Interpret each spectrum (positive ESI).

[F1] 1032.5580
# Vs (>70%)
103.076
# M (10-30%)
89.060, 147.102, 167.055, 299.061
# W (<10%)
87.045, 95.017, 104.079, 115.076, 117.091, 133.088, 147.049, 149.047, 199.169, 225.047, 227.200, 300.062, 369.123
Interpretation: Fragments with one fitting formula: 89.060 C4H9O2+, 87.045 C4H7O2+. RT = 541 s

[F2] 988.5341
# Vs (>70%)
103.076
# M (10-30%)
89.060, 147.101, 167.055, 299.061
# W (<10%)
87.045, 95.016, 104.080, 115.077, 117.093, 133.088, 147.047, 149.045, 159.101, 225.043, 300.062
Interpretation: Fragments with one fitting formula: 117.093 C6H13O2+, 89.060 C4H9O2+, 87.045 C4H7O2+. RT = 542 s

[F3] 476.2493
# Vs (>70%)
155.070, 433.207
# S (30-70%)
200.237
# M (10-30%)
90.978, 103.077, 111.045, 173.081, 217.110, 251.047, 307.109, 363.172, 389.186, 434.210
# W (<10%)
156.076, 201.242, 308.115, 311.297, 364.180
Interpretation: Best ion formula, uncertain: C23H34N5O6+. The call may need more than this one scan. (p = 0.55). RT = 542 s.
Peak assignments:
- m/z 103.077 C5H11O2+
- m/z 111.045 C6H7O2+
- m/z 217.110 C11H13N4O+
- m/z 308.115 C15H18NO6+
- m/z 363.172 C22H23N2O3+
- m/z 389.186 C19H25N4O5+
- m/z 433.207 C21H29N4O6+
Chance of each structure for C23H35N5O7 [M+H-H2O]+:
- CC(NC(=O)C(Cc1ccccc1)NC(=O)C(CCCCN)NC(=O)C(N)CCC(=O)O)C(=O)O (in silico): 10%
- something else: 90%

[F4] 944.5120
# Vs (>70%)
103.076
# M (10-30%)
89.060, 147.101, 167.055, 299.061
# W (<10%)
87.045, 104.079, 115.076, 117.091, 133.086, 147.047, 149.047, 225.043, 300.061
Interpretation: Fragments with one fitting formula: 89.060 C4H9O2+, 87.045 C4H7O2+. RT = 545 s

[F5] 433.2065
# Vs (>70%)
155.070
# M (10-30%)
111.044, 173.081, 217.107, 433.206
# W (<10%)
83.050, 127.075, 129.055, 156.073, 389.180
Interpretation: [M+H]+ of C20H32O10; best candidate, uncertain: 1,4,7,14,17,20-hexaoxacyclohexacosane-8,13,21,26-tetrone, O=C1CCCCC(=O)OCCOCCOC(=O)CCCCC(=O)OCCOCCO1. (p = 0.67). RT = 546 s.
Peak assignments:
- m/z 83.050 C5H7O+
- m/z 111.044 C6H7O2+
- m/z 127.075 C7H11O2+
- m/z 129.055 C6H9O3+
- m/z 217.107 C10H17O5+
- m/z 389.180 C18H29O9+
- m/z 433.206 precursor
Chance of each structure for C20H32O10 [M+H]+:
- 1,4,7,14,17,20-hexaoxacyclohexacosane-8,13,21,26-tetrone, O=C1CCCCC(=O)OCCOCCOC(=O)CCCCC(=O)OCCOCCO1: 67%
- something else: 33%

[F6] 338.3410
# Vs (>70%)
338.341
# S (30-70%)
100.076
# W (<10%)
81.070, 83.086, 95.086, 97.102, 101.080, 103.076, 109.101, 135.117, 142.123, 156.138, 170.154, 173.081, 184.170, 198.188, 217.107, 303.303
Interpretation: C22H44NO+; most likely C22H43NO as [M+H]+. No structure assigned. (p = 0.88). RT = 548 s.
Peak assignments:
- m/z 81.070 C6H9+
- m/z 83.086 C6H11+
- m/z 95.086 C7H11+
- m/z 97.102 C7H13+
- m/z 100.076 C5H10NO+
- m/z 109.101 C8H13+
- m/z 135.117 C10H15+
- m/z 142.123 C8H16NO+
- m/z 156.138 C9H18NO+
- m/z 170.154 C10H20NO+
- m/z 184.170 C11H22NO+
- m/z 198.188 C12H24NO+
- m/z 303.303 C22H39+
- m/z 338.341 precursor

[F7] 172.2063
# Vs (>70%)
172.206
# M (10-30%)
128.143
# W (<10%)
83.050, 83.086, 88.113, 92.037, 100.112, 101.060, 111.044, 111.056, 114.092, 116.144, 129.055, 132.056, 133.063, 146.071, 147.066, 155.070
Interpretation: Best ion formula, uncertain: C11H26N+. This scan alone may not settle the call. RT = 555 s

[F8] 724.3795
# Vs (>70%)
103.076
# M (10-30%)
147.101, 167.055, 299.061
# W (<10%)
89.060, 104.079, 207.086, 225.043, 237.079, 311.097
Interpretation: Tentative formulas, best first: C33H58NO16+ (score 0.31, explains 89%). RT = 558 s

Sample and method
Species: Homo sapiens
Instrument: Q Exactive
Preparation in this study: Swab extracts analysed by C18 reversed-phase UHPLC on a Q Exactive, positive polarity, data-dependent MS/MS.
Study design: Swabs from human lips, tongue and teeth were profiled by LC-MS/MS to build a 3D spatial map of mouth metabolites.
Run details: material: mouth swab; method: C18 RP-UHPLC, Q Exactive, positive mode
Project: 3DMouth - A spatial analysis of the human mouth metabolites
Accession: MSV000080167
